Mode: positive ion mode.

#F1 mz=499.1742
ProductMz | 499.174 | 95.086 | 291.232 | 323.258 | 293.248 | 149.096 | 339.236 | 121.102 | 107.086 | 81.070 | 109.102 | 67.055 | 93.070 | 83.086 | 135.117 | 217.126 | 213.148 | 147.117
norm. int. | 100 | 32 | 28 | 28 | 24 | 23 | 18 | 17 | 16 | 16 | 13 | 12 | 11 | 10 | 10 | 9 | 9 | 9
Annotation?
By mass alone: 149.096 C10H13O+, 147.117 C11H15+, 135.117 C10H15+, 121.102 C9H13+, 109.102 C8H13+, 107.086 C8H11+, 95.086 C7H11+, 93.070 C7H9+, 83.086 C6H11+, 81.070 C6H9+, 67.055 C5H7+. Retention time: 677 s.

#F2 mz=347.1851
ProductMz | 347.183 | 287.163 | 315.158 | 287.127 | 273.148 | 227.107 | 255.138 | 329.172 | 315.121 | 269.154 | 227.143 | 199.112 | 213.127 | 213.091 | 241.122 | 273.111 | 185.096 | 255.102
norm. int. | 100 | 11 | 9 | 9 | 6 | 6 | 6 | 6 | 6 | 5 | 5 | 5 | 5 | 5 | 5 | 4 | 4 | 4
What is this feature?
Mass differences fit C2H4O2 to 287.163. Retention time: 677 s.

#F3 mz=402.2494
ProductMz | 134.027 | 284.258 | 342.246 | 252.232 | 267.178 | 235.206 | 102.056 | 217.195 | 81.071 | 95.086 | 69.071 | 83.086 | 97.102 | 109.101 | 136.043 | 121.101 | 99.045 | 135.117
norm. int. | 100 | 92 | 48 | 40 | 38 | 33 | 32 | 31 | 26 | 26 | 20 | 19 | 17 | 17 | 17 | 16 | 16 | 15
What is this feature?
By mass alone: 135.117 C10H15+, 121.101 C9H13+, 109.101 C8H13+, 102.056 C4H8NO2+, 99.045 C5H7O2+, 97.102 C7H13+, 95.086 C7H11+, 83.086 C6H11+, 81.071 C6H9+, 69.071 C5H9+. Retention time: 679 s.

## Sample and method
Listed for the study as a whole: Synechococcus, environmental samples
Mass spectrometer: Orbitrap QExactive HF
Preparation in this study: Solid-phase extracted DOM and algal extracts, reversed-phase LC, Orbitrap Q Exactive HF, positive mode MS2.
Material: mixture of algal extract and marine DOM
Dataset: DOM Interlab-LCMS 2021 - lab15
Tags: DOM, Interlab Study
